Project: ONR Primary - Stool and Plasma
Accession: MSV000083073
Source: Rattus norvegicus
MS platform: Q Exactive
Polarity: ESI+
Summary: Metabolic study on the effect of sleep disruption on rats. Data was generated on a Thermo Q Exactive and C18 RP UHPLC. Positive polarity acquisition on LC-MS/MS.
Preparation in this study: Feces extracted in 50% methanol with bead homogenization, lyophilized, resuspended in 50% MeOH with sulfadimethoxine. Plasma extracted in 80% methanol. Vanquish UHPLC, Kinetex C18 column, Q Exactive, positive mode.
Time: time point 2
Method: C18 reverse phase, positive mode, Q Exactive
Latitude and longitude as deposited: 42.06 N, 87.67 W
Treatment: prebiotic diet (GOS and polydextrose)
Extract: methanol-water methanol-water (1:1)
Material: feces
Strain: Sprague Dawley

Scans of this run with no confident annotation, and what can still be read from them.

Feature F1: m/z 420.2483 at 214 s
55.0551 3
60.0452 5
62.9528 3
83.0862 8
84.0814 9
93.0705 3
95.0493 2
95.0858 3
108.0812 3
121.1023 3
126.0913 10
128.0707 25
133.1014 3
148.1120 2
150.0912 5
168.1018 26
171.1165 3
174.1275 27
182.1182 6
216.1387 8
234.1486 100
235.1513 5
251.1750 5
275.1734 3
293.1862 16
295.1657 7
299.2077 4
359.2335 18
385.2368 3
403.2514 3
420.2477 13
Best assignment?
Tentative composition C22H34N3O5+.
Peak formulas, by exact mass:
  m/z 60.0452 C2H6NO+
  m/z 83.0862 C6H11+
  m/z 84.0814 C5H10N+
  m/z 126.0913 C7H12NO+
  m/z 128.0707 C6H10NO2+
  m/z 150.0912 C9H12NO+
  m/z 168.1018 C9H14NO2+
  m/z 174.1275 C12H16N+
  m/z 182.1182 C10H16NO2+
  m/z 216.1387 C14H18NO+
  m/z 234.1486 C14H20NO2+
  m/z 251.1750 C14H23N2O2+
  m/z 293.1862 C16H25N2O3+
  m/z 295.1657 C15H23N2O4+
  m/z 359.2335 C21H31N2O3+ (CH3NO2 lost)
  m/z 420.2477 C22H34N3O5+ precursor

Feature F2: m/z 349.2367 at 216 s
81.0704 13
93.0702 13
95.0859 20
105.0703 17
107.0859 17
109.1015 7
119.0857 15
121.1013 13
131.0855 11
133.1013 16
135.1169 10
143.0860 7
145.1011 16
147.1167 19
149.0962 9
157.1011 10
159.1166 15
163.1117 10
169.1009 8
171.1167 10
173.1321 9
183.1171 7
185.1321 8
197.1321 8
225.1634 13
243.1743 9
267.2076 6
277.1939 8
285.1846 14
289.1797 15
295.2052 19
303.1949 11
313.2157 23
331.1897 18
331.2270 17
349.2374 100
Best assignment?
[M+H]+ of C21H32O4; best candidate, uncertain: Alfadolone, CC12CC(=O)C3C(CCC4CC(O)CCC43C)C1CCC2C(=O)CO.
Peak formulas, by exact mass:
  m/z 81.0704 C6H9+
  m/z 93.0702 C7H9+
  m/z 95.0859 C7H11+
  m/z 105.0703 C8H9+
  m/z 107.0859 C8H11+
  m/z 109.1015 C8H13+
  m/z 119.0857 C9H11+
  m/z 121.1013 C9H13+
  m/z 131.0855 C10H11+
  m/z 133.1013 C10H13+
  m/z 135.1169 C10H15+
  m/z 143.0860 C11H11+
  m/z 145.1011 C11H13+
  m/z 147.1167 C11H15+
  m/z 149.0962 C10H13O+
  m/z 157.1011 C12H13+
  m/z 159.1166 C12H15+
  m/z 163.1117 C11H15O+
  m/z 169.1009 C13H13+
  m/z 171.1167 C13H15+
  m/z 173.1321 C13H17+
  m/z 183.1171 C14H15+
  m/z 185.1321 C14H17+
  m/z 243.1743 C17H23O+
  m/z 285.1846 C19H25O2+ (C2H8O2 lost)
  m/z 289.1797 C18H25O3+ (C3H8O lost)
  m/z 295.2052 C21H27O+ (3 H2O lost)
  m/z 303.1949 C19H27O3+ (C2H6O lost)
  m/z 313.2157 C21H29O2+ (2 H2O lost)
  m/z 331.2270 C21H31O3+ (H2O lost)
  m/z 349.2374 C21H33O4+ precursor
Structure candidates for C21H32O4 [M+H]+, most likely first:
  Alfadolone, CC12CC(=O)C3C(CCC4CC(O)CCC43C)C1CCC2C(=O)CO, p=52%
  CC(=O)C1(O)CCC2C3CCC4CC(O)CCC4(C)C3C(=O)CC21C, p=8%
  other, p=40%

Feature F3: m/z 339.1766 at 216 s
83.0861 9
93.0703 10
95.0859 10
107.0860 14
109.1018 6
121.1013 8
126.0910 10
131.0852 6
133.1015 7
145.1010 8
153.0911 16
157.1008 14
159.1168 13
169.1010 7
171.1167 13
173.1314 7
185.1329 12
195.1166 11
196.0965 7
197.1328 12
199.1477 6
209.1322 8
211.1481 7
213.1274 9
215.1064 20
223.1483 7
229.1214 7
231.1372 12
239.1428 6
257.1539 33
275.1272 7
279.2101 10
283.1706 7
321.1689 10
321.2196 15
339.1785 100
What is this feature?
Fragments with one fitting formula: 171.1167 C13H15+, 169.1010 C13H13+, 159.1168 C12H15+, 153.0911 C9H13O2+, 145.1010 C11H13+, 133.1015 C10H13+, 131.0852 C10H11+, 126.0910 C7H12NO+, 121.1013 C9H13+, 107.0860 C8H11+, 95.0859 C7H11+, 93.0703 C7H9+, 83.0861 C6H11+. No confident formula. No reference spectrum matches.

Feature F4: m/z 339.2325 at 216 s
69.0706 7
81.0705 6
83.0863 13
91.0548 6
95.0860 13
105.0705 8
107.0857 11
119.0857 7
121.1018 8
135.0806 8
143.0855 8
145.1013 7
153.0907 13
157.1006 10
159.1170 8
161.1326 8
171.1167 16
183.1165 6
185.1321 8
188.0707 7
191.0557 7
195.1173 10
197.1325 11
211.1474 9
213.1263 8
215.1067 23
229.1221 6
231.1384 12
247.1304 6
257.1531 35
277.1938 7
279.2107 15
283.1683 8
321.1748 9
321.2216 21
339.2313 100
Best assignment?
Ion formula C23H31O2+; adduct and structure open. This scan alone may not settle the call.
Peak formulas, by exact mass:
  m/z 69.0706 C5H9+
  m/z 81.0705 C6H9+
  m/z 83.0863 C6H11+
  m/z 91.0548 C7H7+
  m/z 95.0860 C7H11+
  m/z 105.0705 C8H9+
  m/z 107.0857 C8H11+
  m/z 119.0857 C9H11+
  m/z 121.1018 C9H13+
  m/z 135.0806 C9H11O+
  m/z 143.0855 C11H11+
  m/z 145.1013 C11H13+
  m/z 153.0907 C9H13O2+
  m/z 157.1006 C12H13+
  m/z 159.1170 C12H15+
  m/z 161.1326 C12H17+
  m/z 171.1167 C13H15+
  m/z 183.1165 C14H15+
  m/z 185.1321 C14H17+
  m/z 195.1173 C15H15+
  m/z 197.1325 C15H17+
  m/z 211.1474 C16H19+
  m/z 215.1067 C14H15O2+
  m/z 229.1221 C15H17O2+
  m/z 231.1384 C15H19O2+
  m/z 257.1531 C17H21O2+ (C6H10 lost)
  m/z 279.2107 C21H27+ (C2H4O2 lost)
  m/z 321.2216 C23H29O+ (H2O lost)
  m/z 339.2313 C23H31O2+ precursor
Structure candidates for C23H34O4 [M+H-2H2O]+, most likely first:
  Calcitroate, C=C1C(=CC=C2CCCC3(C)C2CCC3C(C)CC(=O)O)CC(O)CC1O, p=23%
  CC(CC(=O)O)C1CCC2C3C(=O)CC4CC(=O)CCC4(C)C3CCC12C, p=9%
  CC12CCC(O)CC1CCC1C2CC(O)C2(C)C(C3=CC(=O)OC3)CCC12, p=3%
  other, p=65%

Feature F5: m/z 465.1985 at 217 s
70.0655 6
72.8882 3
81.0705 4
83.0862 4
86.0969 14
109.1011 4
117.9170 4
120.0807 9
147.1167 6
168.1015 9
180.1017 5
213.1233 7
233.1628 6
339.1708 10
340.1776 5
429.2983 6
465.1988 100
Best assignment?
Ion C24H30N2NaO6+, likely [M+Na]+ of C24H30N2O6; structure open. Likely class: Cinnamic acids and derivatives. This ion alone may not settle the call.
Peak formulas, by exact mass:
  m/z 70.0655 C4H8N+
  m/z 81.0705 C6H9+
  m/z 83.0862 C6H11+
  m/z 86.0969 C5H12N+
  m/z 109.1011 C8H13+
  m/z 120.0807 C8H10N+
  m/z 147.1167 C11H15+
  m/z 168.1015 C9H14NO2+
  m/z 180.1017 C10H14NO2+
  m/z 213.1233 C10H17N2O3+
  m/z 233.1628 C12H22N2NaO+
  m/z 339.1708 C20H23N2O3+
  m/z 340.1776 C20H24N2O3+•
  m/z 465.1988 C24H30N2NaO6+ precursor

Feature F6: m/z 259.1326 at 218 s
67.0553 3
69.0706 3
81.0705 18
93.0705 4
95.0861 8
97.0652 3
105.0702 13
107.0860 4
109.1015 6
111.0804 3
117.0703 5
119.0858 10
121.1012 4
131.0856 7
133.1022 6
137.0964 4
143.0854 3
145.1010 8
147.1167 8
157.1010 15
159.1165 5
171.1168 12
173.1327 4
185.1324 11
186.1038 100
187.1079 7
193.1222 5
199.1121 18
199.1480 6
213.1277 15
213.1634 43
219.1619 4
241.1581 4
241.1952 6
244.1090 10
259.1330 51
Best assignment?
Ion C16H19O3+, likely [M+H]+ of C16H18O3; structure open.
Peak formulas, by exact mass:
  m/z 81.0705 C6H9+
  m/z 95.0861 C7H11+
  m/z 105.0702 C8H9+
  m/z 109.1015 C8H13+
  m/z 117.0703 C9H9+
  m/z 119.0858 C9H11+
  m/z 131.0856 C10H11+
  m/z 133.1022 C10H13+
  m/z 145.1010 C11H13+
  m/z 147.1167 C11H15+
  m/z 157.1010 C12H13+
  m/z 159.1165 C12H15+
  m/z 171.1168 C13H15+ (C3H4O3 lost)
  m/z 173.1327 C13H17+ (C3H2O3 lost)
  m/z 185.1324 C14H17+ (C2H2O3 lost)
  m/z 186.1038 C13H14O+•
  m/z 193.1222 C12H17O2+ (C4H2O lost)
  m/z 199.1121 C14H15O+ (C2H4O2 lost)
  m/z 213.1277 C15H17O+ (CH2O2 lost)
  m/z 244.1090 C15H16O3+•
  m/z 259.1330 C16H19O3+ precursor

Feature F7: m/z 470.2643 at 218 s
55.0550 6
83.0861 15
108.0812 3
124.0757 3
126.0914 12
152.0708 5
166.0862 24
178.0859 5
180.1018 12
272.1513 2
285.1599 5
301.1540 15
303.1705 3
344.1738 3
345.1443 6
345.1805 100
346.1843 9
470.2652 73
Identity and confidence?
Tentative composition C26H36N3O5+. Possibly formed in the source.
Peak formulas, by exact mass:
  m/z 55.0550 C4H7+
  m/z 83.0861 C6H11+
  m/z 126.0914 C7H12NO+
  m/z 152.0708 C8H10NO2+
  m/z 166.0862 C9H12NO2+
  m/z 178.0859 C10H12NO2+
  m/z 180.1018 C10H14NO2+
  m/z 285.1599 C17H21N2O2+
  m/z 301.1540 C17H21N2O3+
  m/z 345.1443 C18H21N2O5+
  m/z 345.1805 C19H25N2O4+
  m/z 470.2652 C26H36N3O5+ precursor

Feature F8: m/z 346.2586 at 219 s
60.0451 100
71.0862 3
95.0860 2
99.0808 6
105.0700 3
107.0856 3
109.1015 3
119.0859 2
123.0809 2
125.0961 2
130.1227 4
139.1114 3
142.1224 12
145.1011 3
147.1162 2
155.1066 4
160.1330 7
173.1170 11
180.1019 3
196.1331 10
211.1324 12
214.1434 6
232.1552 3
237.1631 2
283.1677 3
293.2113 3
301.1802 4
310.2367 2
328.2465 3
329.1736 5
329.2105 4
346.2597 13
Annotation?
Fragments with one fitting formula: 173.1170 C9H17O3+, 160.1330 C8H18NO2+, 142.1224 C8H16NO+, 99.0808 C6H11O+. No confident formula. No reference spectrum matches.

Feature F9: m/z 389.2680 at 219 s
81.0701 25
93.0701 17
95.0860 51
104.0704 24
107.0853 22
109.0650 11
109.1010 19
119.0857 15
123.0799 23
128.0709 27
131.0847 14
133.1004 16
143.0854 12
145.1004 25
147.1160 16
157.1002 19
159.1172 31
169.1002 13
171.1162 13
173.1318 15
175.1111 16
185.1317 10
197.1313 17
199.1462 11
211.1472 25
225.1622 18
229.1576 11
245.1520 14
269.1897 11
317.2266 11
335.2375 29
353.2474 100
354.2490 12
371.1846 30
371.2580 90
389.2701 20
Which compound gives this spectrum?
Likely CC(CCC(=O)O)C1CCC2C3C(O)C(O)C4CC(O)CCC4(C)C3CC(O)C12C or a close isomer (C24H40O6, [M+H-2H2O]+). Likely class: Steroids and steroid derivatives.
Peak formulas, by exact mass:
  m/z 81.0701 C6H9+
  m/z 93.0701 C7H9+
  m/z 95.0860 C7H11+
  m/z 107.0853 C8H11+
  m/z 109.0650 C7H9O+
  m/z 109.1010 C8H13+
  m/z 119.0857 C9H11+
  m/z 123.0799 C8H11O+
  m/z 133.1004 C10H13+
  m/z 143.0854 C11H11+
  m/z 145.1004 C11H13+
  m/z 159.1172 C12H15+
  m/z 171.1162 C13H15+
  m/z 173.1318 C13H17+
  m/z 175.1111 C12H15O+
  m/z 185.1317 C14H17+
  m/z 269.1897 C19H25O+
  m/z 317.2266 C24H29+ (H8O4 lost)
  m/z 335.2375 C24H31O+ (3 H2O lost)
  m/z 353.2474 C24H33O2+ (2 H2O lost)
  m/z 371.2580 C24H35O3+ (H2O lost)
  m/z 389.2701 C24H37O4+ precursor
Structure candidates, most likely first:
  3beta,7alpha,12alpha-Trihydroxychol-5-en-24-oic Acid, CC(CCC(=O)O)C1CCC2C3C(O)C=C4CC(O)CCC4(C)C3CC(O)C12C as [M+H-H2O]+, p=11%
  CC(CCC(=O)O)C1CCC2C3C(O)C(O)C4CC(O)CCC4(C)C3CC(O)C12C as [M+H-2H2O]+, p=5%
  CC(CCC(=O)O)C1CCC2C3C(=O)C(O)C4CC(O)CCC4(C)C3CCC12C as [M+H-H2O]+, p=4%
  other, p=80%

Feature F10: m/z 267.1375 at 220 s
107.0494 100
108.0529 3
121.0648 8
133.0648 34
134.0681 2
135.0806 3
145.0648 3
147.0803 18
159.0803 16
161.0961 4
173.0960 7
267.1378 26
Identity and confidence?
Ion C18H19O2+, likely [M+H]+ of C18H18O2; structure open.
Peak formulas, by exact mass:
  m/z 107.0494 C7H7O+
  m/z 121.0648 C8H9O+
  m/z 133.0648 C9H9O+
  m/z 147.0803 C10H11O+
  m/z 159.0803 C11H11O+
  m/z 173.0960 C12H13O+ (C6H6O lost)
  m/z 267.1378 C18H19O2+ precursor
Structure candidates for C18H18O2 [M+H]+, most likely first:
  4b,5,6,10b,11,12-hexahydrochrysene-2,8-diol, Oc1ccc2c(c1)CCC1c3ccc(O)cc3CCC21, p=8%
  Oc1ccc2c(c1)CCC1(C2)Cc2ccc(O)cc2C1, p=5%
  Oc1ccc2c(c1)CC1(CC2)Cc2ccc(O)cc2C1, p=4%
  other, p=83%

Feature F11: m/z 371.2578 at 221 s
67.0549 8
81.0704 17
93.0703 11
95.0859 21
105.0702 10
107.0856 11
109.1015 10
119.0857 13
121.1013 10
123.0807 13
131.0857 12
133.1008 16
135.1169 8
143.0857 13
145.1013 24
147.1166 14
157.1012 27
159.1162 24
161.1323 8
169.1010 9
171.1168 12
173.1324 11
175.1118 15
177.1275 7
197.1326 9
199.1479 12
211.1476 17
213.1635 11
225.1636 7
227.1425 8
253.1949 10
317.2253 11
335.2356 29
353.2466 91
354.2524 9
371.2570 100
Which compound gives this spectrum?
Ion formula C24H35O3+; adduct and structure open. Likely class: Steroids and steroid derivatives.
Peak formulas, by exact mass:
  m/z 67.0549 C5H7+
  m/z 81.0704 C6H9+
  m/z 93.0703 C7H9+
  m/z 95.0859 C7H11+
  m/z 105.0702 C8H9+
  m/z 107.0856 C8H11+
  m/z 109.1015 C8H13+
  m/z 119.0857 C9H11+
  m/z 121.1013 C9H13+
  m/z 123.0807 C8H11O+
  m/z 131.0857 C10H11+
  m/z 133.1008 C10H13+
  m/z 135.1169 C10H15+
  m/z 143.0857 C11H11+
  m/z 145.1013 C11H13+
  m/z 147.1166 C11H15+
  m/z 157.1012 C12H13+
  m/z 159.1162 C12H15+
  m/z 161.1323 C12H17+
  m/z 169.1010 C13H13+
  m/z 171.1168 C13H15+
  m/z 173.1324 C13H17+
  m/z 175.1118 C12H15O+
  m/z 177.1275 C12H17O+
  m/z 197.1326 C15H17+
  m/z 199.1479 C15H19+
  m/z 211.1476 C16H19+
  m/z 213.1635 C16H21+
  m/z 225.1636 C17H21+
  m/z 227.1425 C16H19O+
  m/z 253.1949 C19H25+
  m/z 371.2570 C24H35O3+ precursor
Structure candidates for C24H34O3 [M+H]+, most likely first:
  CC(CCC(=O)O)C1CCC2C3C(=O)C=C4C=CCCC4(C)C3CCC12C (in silico), p=5%
  3-Oxo-5beta-chola-7,9(11)-dien-24-oic Acid, CC(CCC(=O)O)C1CCC2C3=CCC4CC(=O)CCC4(C)C3=CCC21C, p=5%
  other, p=90%

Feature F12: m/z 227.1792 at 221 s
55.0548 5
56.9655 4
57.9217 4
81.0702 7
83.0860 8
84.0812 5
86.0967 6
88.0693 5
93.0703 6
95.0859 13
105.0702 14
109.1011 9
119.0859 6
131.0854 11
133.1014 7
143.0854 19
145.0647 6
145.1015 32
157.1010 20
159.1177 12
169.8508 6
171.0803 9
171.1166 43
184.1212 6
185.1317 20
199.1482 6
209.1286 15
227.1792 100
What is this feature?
Neutral losses: C2H4 to 199.1482, C3H6 to 185.1317, C4H8 to 171.1166, C5H8 to 159.1177. Fragments with one fitting formula: 171.1166 C13H15+, 157.1010 C12H13+, 145.1015 C11H13+, 143.0854 C11H11+, 133.1014 C10H13+, 131.0854 C10H11+, 119.0859 C9H11+, 109.1011 C8H13+, 105.0702 C8H9+, 95.0859 C7H11+, 93.0703 C7H9+, 83.0860 C6H11+, 81.0702 C6H9+. No confident formula. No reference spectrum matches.

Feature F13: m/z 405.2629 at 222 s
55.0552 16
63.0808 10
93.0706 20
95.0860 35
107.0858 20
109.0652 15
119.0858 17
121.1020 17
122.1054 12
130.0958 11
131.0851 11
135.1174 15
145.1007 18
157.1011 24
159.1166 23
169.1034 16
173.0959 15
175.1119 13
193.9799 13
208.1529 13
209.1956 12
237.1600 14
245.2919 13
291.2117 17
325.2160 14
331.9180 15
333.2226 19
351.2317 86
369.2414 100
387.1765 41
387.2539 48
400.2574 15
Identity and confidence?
Ion C24H37O5+, likely [M+H]+ of C24H36O5; structure open. Likely class: Steroids and steroid derivatives.
Peak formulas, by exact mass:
  m/z 55.0552 C4H7+
  m/z 93.0706 C7H9+
  m/z 95.0860 C7H11+
  m/z 107.0858 C8H11+
  m/z 109.0652 C7H9O+
  m/z 119.0858 C9H11+
  m/z 121.1020 C9H13+
  m/z 131.0851 C10H11+
  m/z 135.1174 C10H15+
  m/z 145.1007 C11H13+
  m/z 157.1011 C12H13+
  m/z 159.1166 C12H15+
  m/z 173.0959 C12H13O+
  m/z 175.1119 C12H15O+
  m/z 291.2117 C22H27+
  m/z 325.2160 C22H29O2+ (C2H8O3 lost)
  m/z 333.2226 C24H29O+ (H8O4 lost)
  m/z 351.2317 C24H31O2+ (3 H2O lost)
  m/z 387.2539 C24H35O4+ (H2O lost)
Structure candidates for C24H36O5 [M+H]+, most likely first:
  2beta,3beta-Dihydroxy-6-oxo-5alpha-chol-7-en-24-oic acid, CC(CCC(=O)O)C1CCC2C3=CC(=O)C4CC(O)C(O)CC4(C)C3CCC21C, p=20%
  6,7-diketolithocholic acid, CC(CCC(=O)O)C1CCC2C3C(=O)C(=O)C4CC(O)CCC4(C)C3CCC12C, p=16%
  3alpha-Hydroxy-1,7-dioxo-5beta-cholan-24-oic Acid, CC(CCC(=O)O)C1CCC2C3C(=O)CC4CC(O)CC(=O)C4(C)C3CCC12C, p=5%
  7alpha,12alpha-dihydroxy-3-oxochol-4-en-24-oate, CC(CCC(=O)O)C1CCC2C3C(O)CC4=CC(=O)CCC4(C)C3CC(O)C12C, p=4%
  other, p=55%

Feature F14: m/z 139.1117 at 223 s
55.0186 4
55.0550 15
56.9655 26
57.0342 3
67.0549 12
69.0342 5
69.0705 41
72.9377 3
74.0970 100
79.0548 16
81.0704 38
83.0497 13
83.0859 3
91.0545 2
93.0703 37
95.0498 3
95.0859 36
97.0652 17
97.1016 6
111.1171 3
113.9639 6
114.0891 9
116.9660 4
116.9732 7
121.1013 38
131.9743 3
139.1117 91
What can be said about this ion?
Ion formula C9H15O+; adduct and structure open.
Peak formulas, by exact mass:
  m/z 55.0550 C4H7+ (C5H8O lost)
  m/z 67.0549 C5H7+ (C4H8O lost)
  m/z 69.0342 C4H5O+ (C5H10 lost)
  m/z 69.0705 C5H9+ (C4H6O lost)
  m/z 79.0548 C6H7+ (C3H8O lost)
  m/z 81.0704 C6H9+ (C3H6O lost)
  m/z 83.0497 C5H7O+ (C4H8 lost)
  m/z 93.0703 C7H9+ (C2H6O lost)
  m/z 95.0859 C7H11+ (C2H4O lost)
  m/z 97.0652 C6H9O+ (C3H6 lost)
  m/z 97.1016 C7H13+ (C2H2O lost)
  m/z 121.1013 C9H13+ (H2O lost)
  m/z 139.1117 C9H15O+ precursor
Structure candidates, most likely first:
  Trans,cis-2,6-Nonadienal, CCC=CCCC=CC=O as [M+H]+, p=10%
  4-Hydroxynonenal, CCCCCC(O)C=CC=O as [M+H-H2O]+, p=5%
  2-prop-2-enylcyclohexan-1-one, C=CCC1CCCCC1=O as [M+H]+, p=3%
  other, p=82%

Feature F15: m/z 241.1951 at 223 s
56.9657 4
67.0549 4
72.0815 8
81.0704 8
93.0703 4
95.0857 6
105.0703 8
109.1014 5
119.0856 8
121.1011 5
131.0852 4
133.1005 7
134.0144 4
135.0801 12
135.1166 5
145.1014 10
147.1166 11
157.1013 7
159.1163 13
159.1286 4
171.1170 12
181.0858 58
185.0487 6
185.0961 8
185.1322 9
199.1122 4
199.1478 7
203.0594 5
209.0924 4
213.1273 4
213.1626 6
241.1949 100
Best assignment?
Tentative composition C18H25+.
Peak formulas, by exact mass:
  m/z 67.0549 C5H7+
  m/z 81.0704 C6H9+
  m/z 93.0703 C7H9+
  m/z 95.0857 C7H11+
  m/z 105.0703 C8H9+
  m/z 109.1014 C8H13+
  m/z 119.0856 C9H11+
  m/z 121.1011 C9H13+
  m/z 131.0852 C10H11+
  m/z 133.1005 C10H13+
  m/z 135.1166 C10H15+
  m/z 145.1014 C11H13+ (C7H12 lost)
  m/z 147.1166 C11H15+ (C7H10 lost)
  m/z 157.1013 C12H13+ (C6H12 lost)
  m/z 159.1163 C12H15+ (C6H10 lost)
  m/z 171.1170 C13H15+ (C5H10 lost)
  m/z 185.1322 C14H17+ (C4H8 lost)
  m/z 199.1478 C15H19+ (C3H6 lost)
  m/z 241.1949 C18H25+ precursor
Structure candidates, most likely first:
  19 norandrosterone, CC12CCC3C4CCC(O)CC4CCC3C1CCC2=O as [M+H-2H2O]+, p=28%
  CC1=C2CCC3C4=C(CCC3C2CC1)CC(O)CC4 as [M+H-H2O]+, p=8%
  C=C1C=C2CCCC3CC=CC4(C1C4(C)C)C23C as [M+H]+, p=3%
  CC12CCC3C4=C(CCCC4)CCC3C1CCC2=O as [M+H-H2O]+, p=3%
  other, p=58%
